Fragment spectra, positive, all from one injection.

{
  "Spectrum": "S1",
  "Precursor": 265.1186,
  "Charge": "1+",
  "ms2": [[124.0759, 6], [133.1014, 6], [137.0458, 35], [161.1069, 10, "C10H13N2+ (C3H4O4 lost)"], [175.0748, 7, "C11H11O2+ (C2H6N2O2 lost)"], [176.1066, 8, "C11H14NO+ (C2H3NO3 lost)"], [177.0910, 9, "C11H13O2+ (C2H4N2O2 lost)"], [177.1015, 7], [189.1012, 6], [191.1063, 7], [191.1170, 6], [191.1261, 7], [192.1019, 6], [203.1175, 7, "C12H15N2O+ (CH2O3 lost)"], [203.1542, 8], [204.1011, 10], [205.0866, 9, "C12H13O3+ (CH4N2O lost)"], [205.0966, 45, "C11H13N2O2+ (C2H4O2 lost)"], [205.1059, 8], [205.1331, 9], [206.0811, 7, "C11H12NO3+ (C2H5NO lost)"], [219.0763, 6], [219.1015, 9], [219.1117, 24], [220.0961, 13], [221.0924, 8, "C11H13N2O3+ (C2H4O lost)"], [221.1281, 31, "C12H17N2O2+ (CO2 lost)"], [223.1072, 7, "C11H15N2O3+ (C2H2O lost)"], [233.0916, 42, "C12H13N2O3+ (CH4O lost)"], [233.1280, 15], [237.1238, 15, "C12H17N2O3+ (CO lost)"], [247.1076, 174, "C13H15N2O3+ (H2O lost)"], [247.1438, 26], [248.0913, 13, "C13H14NO4+ (NH3 lost)"], [248.1278, 7], [265.1179, 1000, "C13H17N2O4+ (precursor)"]]
}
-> Tentative composition C13H17N2O4+. The call may need more than this one scan. Confidence 0.59. RT = 171 s

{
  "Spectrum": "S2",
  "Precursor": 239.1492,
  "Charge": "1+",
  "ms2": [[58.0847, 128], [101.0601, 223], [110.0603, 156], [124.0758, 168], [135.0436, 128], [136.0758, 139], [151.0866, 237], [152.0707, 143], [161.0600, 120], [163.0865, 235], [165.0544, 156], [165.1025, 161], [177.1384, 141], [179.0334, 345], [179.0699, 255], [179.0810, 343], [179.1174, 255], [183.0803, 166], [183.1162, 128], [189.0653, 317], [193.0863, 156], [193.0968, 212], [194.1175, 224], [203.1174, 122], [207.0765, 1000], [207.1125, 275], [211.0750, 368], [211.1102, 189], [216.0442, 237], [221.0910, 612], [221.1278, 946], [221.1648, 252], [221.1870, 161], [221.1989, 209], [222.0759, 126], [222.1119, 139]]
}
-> Small ions: 165.1025 C9H13N2O+, 152.0707 C8H10NO2+, 151.0866 C8H11N2O+, 136.0758 C8H10NO+, 124.0758 C7H10NO+, 110.0603 C6H8NO+. RT = 178 s

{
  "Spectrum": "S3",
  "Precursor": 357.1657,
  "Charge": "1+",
  "ms2": [[52.9635, 7], [70.0657, 10, "C4H8N+"], [72.0813, 8, "C4H10N+"], [91.0579, 17], [109.9234, 8], [114.0552, 7, "C5H8NO2+"], [178.0865, 10, "C10H12NO2+ (C6H13NO5 lost)"], [186.1135, 10, "C9H16NO3+ (C7H9NO4 lost)"], [192.0649, 10], [196.0969, 11, "C10H14NO3+ (C6H11NO4 lost)"], [219.0763, 9], [219.1124, 8, "C12H15N2O2+ (C4H10O5 lost)"], [220.8049, 21], [235.1073, 10, "C12H15N2O3+ (C4H10O4 lost)"], [245.8574, 8], [251.1024, 29, "C12H15N2O4+ (C4H10O3 lost)"], [261.1228, 12], [265.1185, 15, "C13H17N2O4+ (C3H8O3 lost)"], [279.0977, 9, "C13H15N2O5+ (C3H10O2 lost)"], [279.1344, 10, "C14H19N2O4+ (C2H6O3 lost)"], [282.1210, 78, "C13H18N2O5+•"], [283.1292, 74, "C13H19N2O5+ (C3H6O2 lost)"], [287.0060, 10], [289.1186, 22, "C15H17N2O4+ (CH8O3 lost)"], [297.1105, 7], [297.1448, 87, "C14H21N2O5+ (C2H4O2 lost)"], [303.3304, 21], [310.1162, 120, "C14H18N2O6+•"], [311.1239, 101, "C14H19N2O6+ (C2H6O lost)"], [312.0877, 11], [313.1400, 16, "C14H21N2O6+ (C2H4O lost)"], [321.1442, 10, "C16H21N2O5+ (2 H2O lost)"], [325.1385, 17], [339.1554, 19, "C16H23N2O6+ (H2O lost)"], [342.1421, 44, "C15H22N2O7+•"], [357.1653, 1000, "C16H25N2O7+ (precursor)"]]
}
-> Tentative composition C16H25N2O7+. Confidence 0.55. RT = 182 s

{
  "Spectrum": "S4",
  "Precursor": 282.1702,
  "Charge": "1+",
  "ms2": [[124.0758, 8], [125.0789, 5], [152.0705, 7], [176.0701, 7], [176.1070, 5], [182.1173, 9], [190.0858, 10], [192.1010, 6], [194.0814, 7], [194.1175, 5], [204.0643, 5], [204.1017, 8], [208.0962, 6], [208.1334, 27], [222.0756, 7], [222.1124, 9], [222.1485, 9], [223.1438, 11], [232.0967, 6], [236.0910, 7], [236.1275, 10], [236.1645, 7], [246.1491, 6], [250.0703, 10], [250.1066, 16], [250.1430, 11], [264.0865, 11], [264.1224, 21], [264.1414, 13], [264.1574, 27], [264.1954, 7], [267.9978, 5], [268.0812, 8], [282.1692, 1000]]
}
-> Ion C15H24NO4+, likely [M+H]+ of C15H23NO4; structure open. RT = 183 s

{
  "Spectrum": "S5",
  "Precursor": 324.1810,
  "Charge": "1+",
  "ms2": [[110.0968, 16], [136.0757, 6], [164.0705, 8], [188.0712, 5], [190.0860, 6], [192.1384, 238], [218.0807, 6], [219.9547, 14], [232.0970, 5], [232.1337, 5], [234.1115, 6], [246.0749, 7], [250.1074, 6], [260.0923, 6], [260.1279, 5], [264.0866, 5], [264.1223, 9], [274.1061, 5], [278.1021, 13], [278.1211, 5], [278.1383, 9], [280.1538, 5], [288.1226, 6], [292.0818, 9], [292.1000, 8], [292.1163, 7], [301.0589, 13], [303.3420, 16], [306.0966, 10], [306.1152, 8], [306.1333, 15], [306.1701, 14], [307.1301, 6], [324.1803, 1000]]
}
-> Losses from the precursor: C5H8O4 to 192.1384. Tentative formulas, best first: C17H26NO5+ 0.85. If right, neutral C17H25NO5, [M+H]+. If C17H26NO5+: peaks explained: 306.1701 C17H24NO4+, 192.1384 C12H18NO+, 110.0968 C7H12N+. RT = 186 s

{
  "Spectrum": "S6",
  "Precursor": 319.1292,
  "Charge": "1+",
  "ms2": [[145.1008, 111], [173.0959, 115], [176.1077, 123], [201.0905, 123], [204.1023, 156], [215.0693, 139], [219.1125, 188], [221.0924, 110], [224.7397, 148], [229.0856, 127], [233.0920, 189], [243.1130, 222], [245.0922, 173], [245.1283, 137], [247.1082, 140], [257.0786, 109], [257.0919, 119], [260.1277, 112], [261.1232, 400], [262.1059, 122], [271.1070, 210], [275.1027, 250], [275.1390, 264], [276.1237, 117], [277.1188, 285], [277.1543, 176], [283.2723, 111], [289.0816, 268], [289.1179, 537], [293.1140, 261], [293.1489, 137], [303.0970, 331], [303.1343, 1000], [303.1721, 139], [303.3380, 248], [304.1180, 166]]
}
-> Losses from the precursor: C2H2O to 277.1188, HNCO to 276.1237, CO2 to 275.1390, C2H2O3 to 245.1283. Tentative formulas, best first: C16H19N2O5+ 0.56. If right, neutral C16H18N2O5, [M+H]+. If C16H19N2O5+: main product ions: 303.0970 C15H15N2O5+, 293.1140 C14H17N2O5+, 289.1179 C15H17N2O4+, 289.0816 C14H13N2O5+, 277.1188 C14H17N2O4+, 276.1237 C15H18NO4+, 275.1390 C15H19N2O3+, 275.1027 C14H15N2O4+, 261.1232 C14H17N2O3+, 260.1277 C15H18NO3+, 257.0919 C14H13N2O3+, 247.1082 C13H15N2O3+, 245.1283 C14H17N2O2+, 245.0922 C13H13N2O3+, 243.1130 C14H15N2O2+, 233.0920 C12H13N2O3+, 229.0856 C14H13O3+, 221.0924 C11H13N2O3+, 219.1125 C12H15N2O2+, 204.1023 C12H14NO2+, 201.0905 C13H13O2+, 176.1077 C11H14NO+, 173.0959 C12H13O+, 145.1008 C11H13+. RT = 191 s

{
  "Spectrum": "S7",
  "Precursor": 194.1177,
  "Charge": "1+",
  "ms2": [[58.0659, 15, "C3H8N+ (C8H8O2 lost)"], [71.0499, 5, "C4H7O+ (C7H9NO lost)"], [80.0502, 6, "C5H6N+ (C6H10O2 lost)"], [106.0657, 16, "C7H8N+ (C4H8O2 lost)"], [108.0814, 6, "C7H10N+ (C4H6O2 lost)"], [109.1017, 6, "C8H13+ (C3H3NO2 lost)"], [121.0891, 10, "C8H11N+•"], [124.0506, 17], [124.1123, 7, "C8H14N+ (C3H2O2 lost)"], [134.0602, 17, "C8H8NO+ (C3H8O lost)"], [134.0968, 16, "C9H12N+ (C2H4O2 lost)"], [135.0442, 65, "C8H7O2+ (C3H9N lost)"], [142.0613, 7], [148.0760, 9, "C9H10NO+ (C2H6O lost)"], [151.0982, 6], [151.1118, 6, "C10H15O+ (HNCO lost)"], [152.0568, 7], [152.0708, 6, "C8H10NO2+ (C3H6 lost)"], [162.0551, 12], [162.0914, 32, "C10H12NO+ (CH4O lost)"], [166.0503, 10], [166.0865, 12, "C9H12NO2+ (C2H4 lost)"], [167.0563, 7], [171.0140, 7], [176.0709, 13], [176.1071, 19, "C11H14NO+ (H2O lost)"], [176.1434, 13], [177.0741, 5], [180.0656, 6], [194.1179, 1000, "C11H16NO2+ (precursor)"]]
}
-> Ion C11H16NO2+, likely [M+H]+ of C11H15NO2; structure open. Confidence 0.85. RT = 192 s

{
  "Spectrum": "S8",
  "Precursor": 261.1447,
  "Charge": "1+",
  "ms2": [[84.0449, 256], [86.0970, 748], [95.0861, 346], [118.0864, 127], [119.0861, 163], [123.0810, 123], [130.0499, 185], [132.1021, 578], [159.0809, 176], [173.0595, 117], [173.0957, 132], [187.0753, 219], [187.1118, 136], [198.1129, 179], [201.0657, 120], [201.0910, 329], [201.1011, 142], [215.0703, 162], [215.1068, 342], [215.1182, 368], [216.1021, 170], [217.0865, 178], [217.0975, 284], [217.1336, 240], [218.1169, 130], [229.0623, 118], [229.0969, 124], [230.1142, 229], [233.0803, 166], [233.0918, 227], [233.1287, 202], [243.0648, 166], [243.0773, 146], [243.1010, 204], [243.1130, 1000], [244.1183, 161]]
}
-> Tentative composition C11H21N2O5+. RT = 200 s

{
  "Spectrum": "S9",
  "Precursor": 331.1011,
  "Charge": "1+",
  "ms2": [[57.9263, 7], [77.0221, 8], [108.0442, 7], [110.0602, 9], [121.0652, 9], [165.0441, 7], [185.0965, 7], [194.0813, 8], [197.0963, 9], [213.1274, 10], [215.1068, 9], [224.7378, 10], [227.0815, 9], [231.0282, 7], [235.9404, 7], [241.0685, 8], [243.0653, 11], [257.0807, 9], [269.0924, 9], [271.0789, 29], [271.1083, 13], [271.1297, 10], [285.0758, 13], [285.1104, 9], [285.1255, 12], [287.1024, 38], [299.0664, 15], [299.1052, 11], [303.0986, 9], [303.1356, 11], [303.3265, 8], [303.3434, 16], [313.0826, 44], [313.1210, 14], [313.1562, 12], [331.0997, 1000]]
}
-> Small ions: 121.0652 C8H9O+, 110.0602 C6H8NO+. RT = 203 s

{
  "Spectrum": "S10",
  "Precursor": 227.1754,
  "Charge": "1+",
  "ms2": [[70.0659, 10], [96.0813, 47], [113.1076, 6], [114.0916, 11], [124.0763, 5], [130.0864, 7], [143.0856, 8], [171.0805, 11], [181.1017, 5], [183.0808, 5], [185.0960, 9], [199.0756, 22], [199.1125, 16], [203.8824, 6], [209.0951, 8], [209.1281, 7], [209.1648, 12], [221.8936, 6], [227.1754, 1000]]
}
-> Tentative composition C12H23N2O2+. RT = 204 s

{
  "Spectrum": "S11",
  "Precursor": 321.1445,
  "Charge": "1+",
  "ms2": [[147.0806, 95, "C10H11O+ (C6H10N2O4 lost)"], [152.0710, 109, "C8H10NO2+ (C8H11NO3 lost)"], [175.0754, 120, "C11H11O2+ (C5H10N2O3 lost)"], [217.0970, 117, "C12H13N2O2+ (C4H8O3 lost)"], [218.1186, 92, "C13H16NO2+ (C3H5NO3 lost)"], [219.1002, 180], [219.1132, 220, "C12H15N2O2+ (C4H6O3 lost)"], [221.0923, 97, "C11H13N2O3+ (C5H8O2 lost)"], [231.0762, 110, "C12H11N2O3+ (C4H10O2 lost)"], [234.1131, 281, "C13H16NO3+ (C3H5NO2 lost)"], [235.1078, 110, "C12H15N2O3+ (C4H6O2 lost)"], [245.0930, 110, "C13H13N2O3+ (C3H8O2 lost)"], [246.1128, 99, "C14H16NO3+ (C2H5NO2 lost)"], [260.0933, 125, "C14H14NO4+ (C2H7NO lost)"], [262.1077, 143, "C14H16NO4+ (C2H5NO lost)"], [263.1037, 283, "C13H15N2O4+ (C3H6O lost)"], [263.1391, 168, "C14H19N2O3+ (C2H2O2 lost)"], [264.0878, 98, "C13H14NO5+ (C3H7N lost)"], [273.0868, 224, "C14H13N2O4+ (C2H8O lost)"], [277.0827, 91, "C13H13N2O5+ (C3H8 lost)"], [277.1197, 278, "C14H17N2O4+ (C2H4O lost)"], [277.1554, 142, "C15H21N2O3+ (CO2 lost)"], [278.1392, 99, "C15H20NO4+ (HNCO lost)"], [279.1351, 193, "C14H19N2O4+ (C2H2O lost)"], [287.1029, 156, "C15H15N2O4+ (CH6O lost)"], [291.0978, 493, "C14H15N2O5+ (C2H6 lost)"], [291.1342, 251, "C15H19N2O4+ (CH2O lost)"], [295.1299, 124, "C14H19N2O5+ (C2H2 lost)"], [300.0626, 323], [303.3366, 391], [305.0813, 116], [305.1134, 1000, "C15H17N2O5+ (CH4 lost)"], [305.1482, 394], [306.0975, 140], [306.1349, 138], [309.1092, 278]]
}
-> Tentative composition C16H21N2O5+. Confidence 0.86. RT = 204 s.
Ranked candidates for C16H20N2O5 [M+H]+: Eterobarb, CCC1(c2ccccc2)C(=O)N(COC)C(=O)N(COC)C1=O (0.09) | 4-(4-amino-3,5-dimethoxyphenoxy)-2,6-dimethoxyaniline, COc1cc(Oc2cc(OC)c(N)c(OC)c2)cc(OC)c1N (0.04) | not listed (0.87)

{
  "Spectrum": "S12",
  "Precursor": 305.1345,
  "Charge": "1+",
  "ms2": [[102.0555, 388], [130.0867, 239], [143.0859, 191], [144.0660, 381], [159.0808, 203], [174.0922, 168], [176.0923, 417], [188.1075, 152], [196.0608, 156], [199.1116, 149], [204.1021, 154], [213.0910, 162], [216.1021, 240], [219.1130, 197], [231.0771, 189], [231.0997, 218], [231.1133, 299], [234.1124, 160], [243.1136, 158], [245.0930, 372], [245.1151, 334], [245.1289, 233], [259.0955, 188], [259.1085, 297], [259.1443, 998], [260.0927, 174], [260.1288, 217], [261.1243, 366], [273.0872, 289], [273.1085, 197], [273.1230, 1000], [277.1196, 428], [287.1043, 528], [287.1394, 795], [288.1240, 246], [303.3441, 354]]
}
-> Losses from the precursor: CH4O to 273.1085, C2H4O2 to 245.1151, C5H7NO3 to 176.0923, C8H13NO5 to 102.0555. Small ions: 144.0660 C6H10NO3+, 143.0859 C11H11+, 130.0867 C6H12NO2+, 102.0555 C4H8NO2+. RT = 207 s

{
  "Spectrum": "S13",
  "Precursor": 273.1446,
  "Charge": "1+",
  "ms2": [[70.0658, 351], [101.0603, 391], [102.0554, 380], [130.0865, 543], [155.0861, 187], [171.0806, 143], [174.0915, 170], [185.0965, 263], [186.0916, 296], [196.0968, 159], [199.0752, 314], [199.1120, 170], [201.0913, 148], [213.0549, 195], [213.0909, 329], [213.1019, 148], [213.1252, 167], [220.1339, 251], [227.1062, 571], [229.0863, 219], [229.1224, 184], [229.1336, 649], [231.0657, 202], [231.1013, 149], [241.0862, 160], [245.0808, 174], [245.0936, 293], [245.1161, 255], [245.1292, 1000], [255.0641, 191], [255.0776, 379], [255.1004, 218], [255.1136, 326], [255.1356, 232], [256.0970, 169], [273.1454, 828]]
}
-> Tentative composition C12H21N2O5+. The call may need more than this one scan. RT = 207 s

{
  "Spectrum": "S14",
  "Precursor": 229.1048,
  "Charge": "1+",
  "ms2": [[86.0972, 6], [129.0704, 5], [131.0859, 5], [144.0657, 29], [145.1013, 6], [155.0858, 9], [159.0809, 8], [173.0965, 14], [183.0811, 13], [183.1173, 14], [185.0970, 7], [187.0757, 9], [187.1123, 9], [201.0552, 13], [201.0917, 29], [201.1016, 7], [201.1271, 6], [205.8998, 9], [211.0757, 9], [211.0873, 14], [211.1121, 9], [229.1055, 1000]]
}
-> Small ions: 155.0858 C12H11+, 145.1013 C11H13+, 131.0859 C10H11+, 129.0704 C10H9+, 86.0972 C5H12N+. Often a marker: 86.0972 (leucine or isoleucine immonium); isomers are possible. RT = 209 s

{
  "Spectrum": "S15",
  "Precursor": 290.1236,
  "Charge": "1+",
  "ms2": [[84.0448, 56, "C4H6NO+"], [96.0449, 64, "C5H6NO+ (C7H14O6 lost)"], [98.0602, 105, "C5H8NO+ (C7H12O6 lost)"], [107.9479, 45], [111.9467, 38], [118.9627, 39], [126.0553, 239, "C6H8NO2+ (C6H12O5 lost)"], [128.0707, 48, "C6H10NO2+ (C6H10O5 lost)"], [138.0551, 1000, "C7H8NO2+ (C5H12O5 lost)"], [144.0657, 239, "C6H10NO3+ (C6H10O4 lost)"], [152.1385, 43], [156.1210, 51], [164.0705, 39], [168.0655, 318, "C8H10NO3+ (C4H10O4 lost)"], [186.0755, 174, "C8H12NO4+ (C4H8O3 lost)"], [201.1231, 65], [202.0859, 57], [202.1222, 42], [216.1010, 66], [218.1162, 79], [228.1000, 50], [230.0803, 138], [230.1164, 145], [244.0957, 132], [244.1319, 77], [246.1117, 46], [246.1482, 130], [258.0974, 58, "C11H16NO6+ (CH4O lost)"], [258.1115, 180], [262.1055, 59], [267.0803, 69], [272.0910, 135], [272.1261, 233], [272.1630, 93], [273.1227, 54]]
}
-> Ion C12H20NO7+, likely [M+H]+ of C12H19NO7; structure open. Confidence 0.73. RT = 209 s.
Ranked candidates for C12H19NO7 [M+H]+: CC(=O)N(C(=O)C1CC1)C1C(O)OC(CO)C(O)C1O (in silico) (0.11) | C=C(C)C(=O)N(C(C)=O)C1C(O)OC(CO)C(O)C1O (in silico) (0.03) | not listed (0.86)

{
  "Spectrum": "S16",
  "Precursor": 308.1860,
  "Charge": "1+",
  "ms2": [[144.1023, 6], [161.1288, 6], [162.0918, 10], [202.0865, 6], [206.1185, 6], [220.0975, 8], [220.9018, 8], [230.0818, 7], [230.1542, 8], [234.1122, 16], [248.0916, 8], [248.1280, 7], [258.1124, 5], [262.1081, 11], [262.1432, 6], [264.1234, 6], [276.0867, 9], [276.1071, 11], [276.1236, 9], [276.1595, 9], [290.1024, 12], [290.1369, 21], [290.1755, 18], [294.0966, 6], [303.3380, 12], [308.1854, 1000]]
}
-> Tentative composition C17H26NO4+. RT = 213 s

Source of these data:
Listed for the study as a whole: Synechococcus, environmental samples
Mass spectrometer: Orbitrap QExactive HF
Preparation in this study: Solid-phase extracted DOM and algal extracts, reversed-phase LC, Orbitrap Q Exactive HF, positive mode MS2.
Study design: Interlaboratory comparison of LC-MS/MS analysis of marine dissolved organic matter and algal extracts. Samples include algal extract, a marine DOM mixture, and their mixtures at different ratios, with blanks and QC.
Material: mixture of algal extract and marine DOM
Dataset: DOM Interlab-LCMS 2021 - lab15
Repository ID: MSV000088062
